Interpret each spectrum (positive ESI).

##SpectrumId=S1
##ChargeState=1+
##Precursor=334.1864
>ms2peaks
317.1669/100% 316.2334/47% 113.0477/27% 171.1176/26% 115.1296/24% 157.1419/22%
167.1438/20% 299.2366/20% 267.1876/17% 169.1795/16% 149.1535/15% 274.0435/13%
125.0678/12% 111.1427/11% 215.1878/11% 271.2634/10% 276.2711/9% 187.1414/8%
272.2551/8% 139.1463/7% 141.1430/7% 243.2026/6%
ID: Ion formula C15H28NO7+; adduct and structure open. This scan alone may not settle the call. Retention time: 3.7 min.

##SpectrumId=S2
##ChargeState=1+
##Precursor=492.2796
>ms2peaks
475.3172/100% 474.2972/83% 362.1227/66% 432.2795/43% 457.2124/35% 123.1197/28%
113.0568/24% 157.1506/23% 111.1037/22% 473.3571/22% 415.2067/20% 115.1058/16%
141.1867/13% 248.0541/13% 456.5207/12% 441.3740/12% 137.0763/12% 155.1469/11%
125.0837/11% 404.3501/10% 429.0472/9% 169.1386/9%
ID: Ion formula C23H42NO10+; adduct and structure open. This scan alone may not settle the call. Retention time: 3.7 min.

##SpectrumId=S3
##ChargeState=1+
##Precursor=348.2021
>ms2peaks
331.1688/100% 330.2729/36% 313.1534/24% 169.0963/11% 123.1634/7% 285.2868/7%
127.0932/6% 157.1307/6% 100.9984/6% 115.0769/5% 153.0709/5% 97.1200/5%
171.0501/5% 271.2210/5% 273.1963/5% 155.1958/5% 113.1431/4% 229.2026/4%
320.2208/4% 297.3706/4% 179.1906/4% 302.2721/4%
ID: Ion formula probably C16H30NO7+. This scan alone may not settle the call. Retention time: 3.8 min.

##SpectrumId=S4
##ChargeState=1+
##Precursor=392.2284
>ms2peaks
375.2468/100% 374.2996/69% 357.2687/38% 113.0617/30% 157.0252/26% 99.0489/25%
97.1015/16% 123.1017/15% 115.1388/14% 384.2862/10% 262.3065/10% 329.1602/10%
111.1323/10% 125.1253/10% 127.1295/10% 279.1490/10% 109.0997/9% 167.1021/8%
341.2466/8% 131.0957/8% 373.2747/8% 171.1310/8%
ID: Ion formula probably C18H34NO8+. This scan alone may not settle the call. Some main peaks are unassigned, so the spectrum may be mixed. Retention time: 3.9 min.

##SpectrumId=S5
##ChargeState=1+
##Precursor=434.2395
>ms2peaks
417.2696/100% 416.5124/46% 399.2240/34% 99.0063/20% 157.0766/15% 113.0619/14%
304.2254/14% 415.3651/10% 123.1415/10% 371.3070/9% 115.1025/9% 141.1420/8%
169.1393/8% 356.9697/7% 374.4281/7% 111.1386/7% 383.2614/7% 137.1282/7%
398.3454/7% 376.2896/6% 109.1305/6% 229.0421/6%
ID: Ion formula probably C20H36NO9+. This scan alone may not settle the call. Retention time: 3.9 min.

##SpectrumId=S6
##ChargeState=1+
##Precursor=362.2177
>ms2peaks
345.1901/100%(C17H29O7+ (NH3 lost)) 344.2796/23% 113.0742/22% 99.0538/19% 157.1025/16% 232.0899/10%
101.0533/10% 326.9780/10% 97.1218/9% 115.1088/9% 317.2677/9% 302.2179/8%
111.0774/7% 95.0991/6% 109.1173/5% 312.8294/5% 285.2450/5% 287.0768/5%
215.1196/5% 304.1395/4%(C13H22NO7+ (C4H10 lost)) 138.9903/4% 181.1687/4%
ID: C17H32NO7+; most likely C17H28O7 as [M+NH4]+. No structure assigned. This scan alone may not settle the call. Estimated probability 0.74. Retention time: 4.0 min.

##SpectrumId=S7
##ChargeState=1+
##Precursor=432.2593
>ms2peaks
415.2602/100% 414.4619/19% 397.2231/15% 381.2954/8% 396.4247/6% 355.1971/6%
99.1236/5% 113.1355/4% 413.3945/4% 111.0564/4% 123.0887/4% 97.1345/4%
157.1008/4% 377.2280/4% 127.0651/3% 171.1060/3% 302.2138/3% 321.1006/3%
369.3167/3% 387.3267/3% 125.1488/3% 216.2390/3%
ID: Ion formula probably C21H38NO8+. This scan alone may not settle the call. Retention time: 4.0 min.

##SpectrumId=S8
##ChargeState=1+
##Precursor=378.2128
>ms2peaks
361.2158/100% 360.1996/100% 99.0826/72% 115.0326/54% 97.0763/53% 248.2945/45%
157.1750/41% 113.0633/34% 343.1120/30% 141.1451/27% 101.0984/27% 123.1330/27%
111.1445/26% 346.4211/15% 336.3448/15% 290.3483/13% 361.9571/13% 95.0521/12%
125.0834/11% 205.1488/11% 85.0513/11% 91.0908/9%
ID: Ion formula probably C17H32NO8+. This scan alone may not settle the call. Some main peaks are unassigned, so the spectrum may be mixed. Retention time: 4.1 min.

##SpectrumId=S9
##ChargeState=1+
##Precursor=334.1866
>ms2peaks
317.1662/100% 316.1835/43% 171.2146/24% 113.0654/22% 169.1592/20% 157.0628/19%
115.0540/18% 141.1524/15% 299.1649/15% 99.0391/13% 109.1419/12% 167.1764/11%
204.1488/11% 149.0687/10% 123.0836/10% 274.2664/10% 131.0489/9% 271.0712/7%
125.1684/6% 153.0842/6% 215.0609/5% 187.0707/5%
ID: Ion formula C15H28NO7+; adduct and structure open. This scan alone may not settle the call. Some main peaks are unassigned, so the spectrum may be mixed. Retention time: 4.3 min.

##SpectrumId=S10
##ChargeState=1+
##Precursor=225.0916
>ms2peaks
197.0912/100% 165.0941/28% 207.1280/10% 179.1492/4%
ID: Ion formula C15H13O2+; adduct and structure open. This scan alone may not settle the call. Some main peaks are unassigned, so the spectrum may be mixed. Retention time: 4.4 min.

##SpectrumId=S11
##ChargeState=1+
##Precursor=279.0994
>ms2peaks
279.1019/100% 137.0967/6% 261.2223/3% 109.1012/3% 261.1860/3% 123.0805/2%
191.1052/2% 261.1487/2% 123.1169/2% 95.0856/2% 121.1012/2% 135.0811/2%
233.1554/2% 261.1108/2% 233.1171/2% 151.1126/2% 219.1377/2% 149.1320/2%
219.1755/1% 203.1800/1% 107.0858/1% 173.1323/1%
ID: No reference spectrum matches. No formula scored well. Low-mass fragments fit 137.0967 C9H13O+, 135.0811 C9H11O+, 123.1169 C9H15+, 123.0805 C8H11O+, 121.1012 C9H13+, 109.1012 C8H13+, 107.0858 C8H11+, 95.0856 C7H11+. Retention time: 4.4 min.

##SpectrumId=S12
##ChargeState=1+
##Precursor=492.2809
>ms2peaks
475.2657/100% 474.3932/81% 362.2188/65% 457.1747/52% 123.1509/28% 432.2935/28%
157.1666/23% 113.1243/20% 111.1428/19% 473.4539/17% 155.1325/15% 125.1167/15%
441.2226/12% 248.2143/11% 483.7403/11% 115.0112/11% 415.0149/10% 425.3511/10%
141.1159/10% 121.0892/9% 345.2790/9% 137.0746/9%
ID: Ion formula C23H42NO10+; adduct and structure open. This scan alone may not settle the call. Retention time: 4.4 min.

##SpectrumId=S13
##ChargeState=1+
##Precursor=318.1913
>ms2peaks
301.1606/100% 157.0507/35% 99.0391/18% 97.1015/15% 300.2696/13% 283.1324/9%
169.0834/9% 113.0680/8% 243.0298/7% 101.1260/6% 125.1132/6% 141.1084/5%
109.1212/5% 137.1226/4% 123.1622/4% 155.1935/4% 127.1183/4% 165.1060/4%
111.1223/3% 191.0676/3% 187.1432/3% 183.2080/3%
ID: Ion formula C15H28NO6+; adduct and structure open. This scan alone may not settle the call. Retention time: 4.5 min.

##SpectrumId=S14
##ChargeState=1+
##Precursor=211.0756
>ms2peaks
105.0335/100%(C7H5O+) 151.1120/32% 133.0286/21%(C8H5O2+ (C6H6 lost)) 193.1224/16% 151.0755/10% 147.1173/9%
211.0739/8%(C14H11O2+ (precursor)) 165.1280/7% 123.0805/6% 165.0915/6% 169.0862/6% 193.0865/5%
175.1118/5% 132.0444/4% 153.0550/4% 111.0443/4% 137.0966/4% 109.0648/4%
123.1172/3% 107.0856/3% 153.0917/3% 183.0806/3%
ID: C14H11O2+; most likely C14H10O2 as [M+H]+. No structure assigned. Estimated probability 0.79. Retention time: 4.5 min.
Structure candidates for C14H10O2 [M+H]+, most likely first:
Benzil, O=C(C(=O)c1ccccc1)c1ccccc1 (0.36)
9,10-Dihydroxyanthracene, Oc1c2ccccc2c(O)c2ccccc12 (0.06)
not listed (0.58)

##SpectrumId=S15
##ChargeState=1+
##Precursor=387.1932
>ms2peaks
331.1310/100%(C18H15N6O+ (C4H8 lost)) 175.0157/12% 387.1944/11%(C22H23N6O+ (precursor)) 275.0682/8% 231.0784/8%
ID: Ion formula probably C22H23N6O+. May be an in-source fragment. Estimated probability 0.73. Retention time: 4.7 min.

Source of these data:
Sample origin: Homo sapiens
Acquired on: LTQ Velos ETD
Material: blood plasma
Method: LC-MS/MS lipidomics positive mode
Clinical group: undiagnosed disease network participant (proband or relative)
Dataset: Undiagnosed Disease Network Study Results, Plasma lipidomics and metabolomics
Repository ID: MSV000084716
